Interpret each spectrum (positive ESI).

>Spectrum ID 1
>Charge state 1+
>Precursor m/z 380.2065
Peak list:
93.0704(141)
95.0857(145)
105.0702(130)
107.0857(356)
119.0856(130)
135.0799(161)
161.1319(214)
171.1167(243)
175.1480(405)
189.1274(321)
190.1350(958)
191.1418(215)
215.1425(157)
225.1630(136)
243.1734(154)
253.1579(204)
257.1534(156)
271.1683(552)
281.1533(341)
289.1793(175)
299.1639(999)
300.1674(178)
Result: Fragments with one fitting formula: 171.1167 C13H15+, 119.0856 C9H11+, 107.0857 C8H11+, 105.0702 C8H9+, 95.0857 C7H11+, 93.0704 C7H9+. No formula scored well. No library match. Retention time: 233 s.

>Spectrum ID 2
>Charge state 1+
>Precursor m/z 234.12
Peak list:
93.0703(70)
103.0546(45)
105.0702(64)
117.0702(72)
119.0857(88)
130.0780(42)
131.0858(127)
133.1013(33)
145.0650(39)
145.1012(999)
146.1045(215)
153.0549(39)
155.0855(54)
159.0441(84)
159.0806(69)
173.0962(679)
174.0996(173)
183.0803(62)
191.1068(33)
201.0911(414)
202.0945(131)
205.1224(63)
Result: Composition C14H17O3+; not identified further. What was isolated is the M+1 isotope of that ion. Retention time: 245 s.

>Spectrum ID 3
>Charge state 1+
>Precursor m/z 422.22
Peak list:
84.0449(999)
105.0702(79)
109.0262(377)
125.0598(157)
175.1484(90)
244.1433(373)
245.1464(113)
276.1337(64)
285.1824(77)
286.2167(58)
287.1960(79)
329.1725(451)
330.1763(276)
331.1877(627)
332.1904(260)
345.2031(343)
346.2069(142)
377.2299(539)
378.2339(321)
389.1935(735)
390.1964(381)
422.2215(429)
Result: Fragments with one fitting formula: 125.0598 C7H9O2+, 105.0702 C8H9+, 84.0449 C4H6NO+. No formula scored well. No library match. Retention time: 246 s.

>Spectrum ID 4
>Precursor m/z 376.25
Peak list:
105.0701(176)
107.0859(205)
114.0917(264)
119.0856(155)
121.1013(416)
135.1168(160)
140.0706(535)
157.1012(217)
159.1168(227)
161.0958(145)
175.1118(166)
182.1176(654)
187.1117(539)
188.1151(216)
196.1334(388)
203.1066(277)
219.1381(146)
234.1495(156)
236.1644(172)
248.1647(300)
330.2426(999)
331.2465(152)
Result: Fragments with one fitting formula: 161.0958 C11H13O+, 157.1012 C12H13+, 140.0706 C7H10NO2+, 119.0856 C9H11+, 114.0917 C6H12NO+, 107.0859 C8H11+, 105.0701 C8H9+. No formula scored well. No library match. Retention time: 240 s.

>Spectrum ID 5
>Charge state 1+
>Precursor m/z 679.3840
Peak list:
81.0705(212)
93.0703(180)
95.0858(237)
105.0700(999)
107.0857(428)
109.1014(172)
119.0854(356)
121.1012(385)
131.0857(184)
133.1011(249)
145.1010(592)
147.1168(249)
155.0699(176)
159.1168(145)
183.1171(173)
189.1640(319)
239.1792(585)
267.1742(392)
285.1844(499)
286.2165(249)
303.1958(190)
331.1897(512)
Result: Fragments with one fitting formula: 119.0854 C9H11+, 109.1014 C8H13+, 107.0857 C8H11+, 105.0700 C8H9+, 95.0858 C7H11+, 93.0703 C7H9+, 81.0705 C6H9+. No formula scored well. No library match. Retention time: 251 s.

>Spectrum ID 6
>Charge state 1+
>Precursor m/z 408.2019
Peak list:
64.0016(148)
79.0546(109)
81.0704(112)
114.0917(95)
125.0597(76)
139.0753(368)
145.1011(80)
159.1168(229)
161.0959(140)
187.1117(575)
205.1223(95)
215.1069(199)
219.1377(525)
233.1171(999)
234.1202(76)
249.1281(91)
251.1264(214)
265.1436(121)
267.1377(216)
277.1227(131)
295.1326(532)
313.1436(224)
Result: Fragments with one fitting formula: 125.0597 C7H9O2+, 114.0917 C6H12NO+, 81.0704 C6H9+, 79.0546 C6H7+. No formula scored well. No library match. Retention time: 242 s.

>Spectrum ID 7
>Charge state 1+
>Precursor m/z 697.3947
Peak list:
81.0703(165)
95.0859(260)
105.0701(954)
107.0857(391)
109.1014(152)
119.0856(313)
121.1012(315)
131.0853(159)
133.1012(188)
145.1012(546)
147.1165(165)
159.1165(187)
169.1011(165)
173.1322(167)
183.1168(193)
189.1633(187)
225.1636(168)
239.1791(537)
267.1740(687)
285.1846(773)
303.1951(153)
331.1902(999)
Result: Fragments with one fitting formula: 173.1322 C13H17+, 169.1011 C13H13+, 119.0856 C9H11+, 109.1014 C8H13+, 107.0857 C8H11+, 105.0701 C8H9+, 95.0859 C7H11+, 81.0703 C6H9+. No formula scored well. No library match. Retention time: 250 s.

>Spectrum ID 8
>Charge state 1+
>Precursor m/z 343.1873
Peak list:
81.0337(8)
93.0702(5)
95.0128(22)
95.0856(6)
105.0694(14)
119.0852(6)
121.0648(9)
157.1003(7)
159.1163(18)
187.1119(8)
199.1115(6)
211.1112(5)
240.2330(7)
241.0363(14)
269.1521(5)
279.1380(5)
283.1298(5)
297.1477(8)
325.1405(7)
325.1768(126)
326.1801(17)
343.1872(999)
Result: Fragments with one fitting formula: 121.0648 C8H9O+, 105.0694 C8H9+, 95.0128 C5H3O2+, 81.0337 C5H5O+. No formula scored well. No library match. Retention time: 240 s.

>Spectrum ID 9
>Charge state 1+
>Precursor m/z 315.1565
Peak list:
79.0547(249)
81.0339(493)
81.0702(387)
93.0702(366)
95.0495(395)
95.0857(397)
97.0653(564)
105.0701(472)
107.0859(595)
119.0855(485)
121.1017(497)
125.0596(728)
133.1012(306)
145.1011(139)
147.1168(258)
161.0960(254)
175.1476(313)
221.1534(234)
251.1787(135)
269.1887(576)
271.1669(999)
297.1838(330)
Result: Fragments with one fitting formula: 125.0596 C7H9O2+, 119.0855 C9H11+, 107.0859 C8H11+, 105.0701 C8H9+, 97.0653 C6H9O+, 95.0857 C7H11+, 95.0495 C6H7O+, 93.0702 C7H9+, 81.0702 C6H9+, 81.0339 C5H5O+, 79.0547 C6H7+. No formula scored well. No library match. Retention time: 252 s.

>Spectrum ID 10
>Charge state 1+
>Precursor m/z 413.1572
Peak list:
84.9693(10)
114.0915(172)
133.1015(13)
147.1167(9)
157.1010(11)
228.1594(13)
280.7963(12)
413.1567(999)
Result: Fragments with one fitting formula: 157.1010 C12H13+, 114.0915 C6H12NO+. No formula scored well. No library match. Retention time: 242 s.

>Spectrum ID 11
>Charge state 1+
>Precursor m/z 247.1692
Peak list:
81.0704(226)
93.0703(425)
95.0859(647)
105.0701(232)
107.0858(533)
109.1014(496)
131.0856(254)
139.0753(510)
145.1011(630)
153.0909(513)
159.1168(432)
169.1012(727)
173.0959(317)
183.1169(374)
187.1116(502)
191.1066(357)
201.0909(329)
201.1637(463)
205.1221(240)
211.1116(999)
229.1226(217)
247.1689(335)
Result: Fragments with one fitting formula: 109.1014 C8H13+, 107.0858 C8H11+, 105.0701 C8H9+, 95.0859 C7H11+, 93.0703 C7H9+, 81.0704 C6H9+. No formula scored well. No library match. Retention time: 243 s.

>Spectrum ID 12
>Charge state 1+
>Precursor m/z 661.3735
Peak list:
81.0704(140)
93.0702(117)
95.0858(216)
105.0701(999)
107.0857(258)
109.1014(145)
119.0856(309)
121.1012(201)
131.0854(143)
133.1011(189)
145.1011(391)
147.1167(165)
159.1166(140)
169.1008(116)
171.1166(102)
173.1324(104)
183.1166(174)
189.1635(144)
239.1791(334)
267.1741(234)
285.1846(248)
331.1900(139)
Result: Fragments with one fitting formula: 173.1324 C13H17+, 171.1166 C13H15+, 169.1008 C13H13+, 119.0856 C9H11+, 109.1014 C8H13+, 107.0857 C8H11+, 105.0701 C8H9+, 95.0858 C7H11+, 93.0702 C7H9+, 81.0704 C6H9+. No formula scored well. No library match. Retention time: 251 s.

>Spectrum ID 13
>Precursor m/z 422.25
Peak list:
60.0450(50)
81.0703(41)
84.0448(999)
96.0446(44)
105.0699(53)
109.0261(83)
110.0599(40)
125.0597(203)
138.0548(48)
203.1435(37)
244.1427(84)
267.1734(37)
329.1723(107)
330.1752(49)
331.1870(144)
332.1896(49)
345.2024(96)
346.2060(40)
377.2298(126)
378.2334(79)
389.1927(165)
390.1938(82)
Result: Fragments with one fitting formula: 125.0597 C7H9O2+, 105.0699 C8H9+, 84.0448 C4H6NO+. No formula scored well. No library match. Retention time: 247 s.

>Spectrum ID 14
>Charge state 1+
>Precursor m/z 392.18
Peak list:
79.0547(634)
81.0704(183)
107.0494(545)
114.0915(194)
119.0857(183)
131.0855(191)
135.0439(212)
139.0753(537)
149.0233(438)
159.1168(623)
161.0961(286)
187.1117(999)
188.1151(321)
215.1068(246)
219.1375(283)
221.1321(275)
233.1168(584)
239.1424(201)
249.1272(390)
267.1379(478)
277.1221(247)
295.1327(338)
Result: Best ion formula, uncertain: C21H27O7+. What was isolated is the M+1 isotope of that ion. Retention time: 237 s.

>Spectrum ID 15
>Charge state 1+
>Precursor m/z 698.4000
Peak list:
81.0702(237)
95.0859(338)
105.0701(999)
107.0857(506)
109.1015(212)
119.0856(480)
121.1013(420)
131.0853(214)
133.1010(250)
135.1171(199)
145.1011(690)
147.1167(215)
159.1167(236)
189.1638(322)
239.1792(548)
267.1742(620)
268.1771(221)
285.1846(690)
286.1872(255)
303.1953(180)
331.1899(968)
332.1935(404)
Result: Best ion formula, uncertain: C40H57O10+. What was isolated is the M+1 isotope of that ion. Retention time: 250 s.

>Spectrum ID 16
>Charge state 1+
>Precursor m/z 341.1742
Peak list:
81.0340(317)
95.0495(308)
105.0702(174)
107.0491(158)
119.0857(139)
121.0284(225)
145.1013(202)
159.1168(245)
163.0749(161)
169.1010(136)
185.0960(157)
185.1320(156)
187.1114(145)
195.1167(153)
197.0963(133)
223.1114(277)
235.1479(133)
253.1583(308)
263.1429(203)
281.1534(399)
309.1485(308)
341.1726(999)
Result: Fragments with one fitting formula: 169.1010 C13H13+, 119.0857 C9H11+, 107.0491 C7H7O+, 105.0702 C8H9+, 95.0495 C6H7O+, 81.0340 C5H5O+. No formula scored well. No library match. Retention time: 234 s.

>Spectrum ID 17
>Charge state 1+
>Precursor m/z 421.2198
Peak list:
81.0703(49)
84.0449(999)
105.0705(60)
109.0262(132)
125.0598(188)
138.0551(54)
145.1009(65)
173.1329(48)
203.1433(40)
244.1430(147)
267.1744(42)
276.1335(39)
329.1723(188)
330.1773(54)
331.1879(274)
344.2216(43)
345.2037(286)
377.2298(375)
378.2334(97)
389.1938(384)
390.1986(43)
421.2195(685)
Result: Fragments with one fitting formula: 138.0551 C7H8NO2+, 125.0598 C7H9O2+, 105.0705 C8H9+, 84.0449 C4H6NO+. No formula scored well. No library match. Retention time: 248 s.

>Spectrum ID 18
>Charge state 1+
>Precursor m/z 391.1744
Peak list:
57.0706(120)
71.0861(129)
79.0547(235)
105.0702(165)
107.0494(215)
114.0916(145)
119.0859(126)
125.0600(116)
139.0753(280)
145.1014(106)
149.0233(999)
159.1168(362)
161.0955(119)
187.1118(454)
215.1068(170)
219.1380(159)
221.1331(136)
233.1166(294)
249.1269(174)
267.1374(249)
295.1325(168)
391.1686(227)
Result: Fragments with one fitting formula: 125.0600 C7H9O2+, 119.0859 C9H11+, 114.0916 C6H12NO+, 107.0494 C7H7O+, 105.0702 C8H9+, 79.0547 C6H7+, 71.0861 C5H11+. No formula scored well. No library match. Retention time: 240 s.

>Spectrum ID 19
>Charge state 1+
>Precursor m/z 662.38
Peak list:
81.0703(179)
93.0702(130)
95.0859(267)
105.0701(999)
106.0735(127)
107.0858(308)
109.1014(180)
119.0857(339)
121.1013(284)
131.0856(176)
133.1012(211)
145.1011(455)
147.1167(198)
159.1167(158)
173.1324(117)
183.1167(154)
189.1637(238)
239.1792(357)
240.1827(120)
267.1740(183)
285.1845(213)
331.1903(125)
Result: Fragments with one fitting formula: 173.1324 C13H17+, 119.0857 C9H11+, 109.1014 C8H13+, 107.0858 C8H11+, 105.0701 C8H9+, 95.0859 C7H11+, 93.0702 C7H9+, 81.0703 C6H9+. No formula scored well. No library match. Retention time: 251 s.

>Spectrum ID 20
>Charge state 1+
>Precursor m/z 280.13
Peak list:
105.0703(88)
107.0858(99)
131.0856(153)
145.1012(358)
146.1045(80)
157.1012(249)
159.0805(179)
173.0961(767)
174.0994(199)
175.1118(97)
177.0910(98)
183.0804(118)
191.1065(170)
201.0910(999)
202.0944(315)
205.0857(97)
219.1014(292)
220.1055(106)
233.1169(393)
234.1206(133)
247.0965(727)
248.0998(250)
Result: Fragments with one fitting formula: 157.1012 C12H13+, 107.0858 C8H11+, 105.0703 C8H9+. No formula scored well. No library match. Retention time: 246 s.

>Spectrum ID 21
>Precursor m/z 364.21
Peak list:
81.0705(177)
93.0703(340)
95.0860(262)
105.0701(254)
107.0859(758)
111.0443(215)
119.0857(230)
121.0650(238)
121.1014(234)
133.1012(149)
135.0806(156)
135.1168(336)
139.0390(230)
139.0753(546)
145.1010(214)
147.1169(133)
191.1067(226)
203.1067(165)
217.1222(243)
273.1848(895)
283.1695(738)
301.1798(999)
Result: Fragments with one fitting formula: 139.0390 C7H7O3+, 135.0806 C9H11O+, 121.0650 C8H9O+, 119.0857 C9H11+, 111.0443 C6H7O2+, 107.0859 C8H11+, 105.0701 C8H9+, 95.0860 C7H11+, 93.0703 C7H9+, 81.0705 C6H9+. No formula scored well. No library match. Retention time: 254 s.

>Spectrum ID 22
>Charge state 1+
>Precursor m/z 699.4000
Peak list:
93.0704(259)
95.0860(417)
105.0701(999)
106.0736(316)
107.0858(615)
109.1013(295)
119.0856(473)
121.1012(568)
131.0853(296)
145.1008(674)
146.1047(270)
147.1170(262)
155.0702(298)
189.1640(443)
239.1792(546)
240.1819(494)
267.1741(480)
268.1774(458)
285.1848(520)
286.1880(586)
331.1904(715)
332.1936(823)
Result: Fragments with one fitting formula: 155.0702 C8H11O3+, 119.0856 C9H11+, 109.1013 C8H13+, 107.0858 C8H11+, 105.0701 C8H9+, 95.0860 C7H11+, 93.0704 C7H9+. No formula scored well. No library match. Retention time: 251 s.

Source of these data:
Sample origin: Euphorbiaceae
Mass spectrometer: Q-Exactive Plus
Preparation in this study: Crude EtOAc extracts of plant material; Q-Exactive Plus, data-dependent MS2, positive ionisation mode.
Sample metadata: extract: ethyl acetate; setting: New Caledonia; material: plant crude extract; method: Q-Exactive Plus, ddMS2, positive mode
Project: New Caledonian Euphorbiaceae part1
Keywords: euphorbiaceae, new-caledonia
Accession: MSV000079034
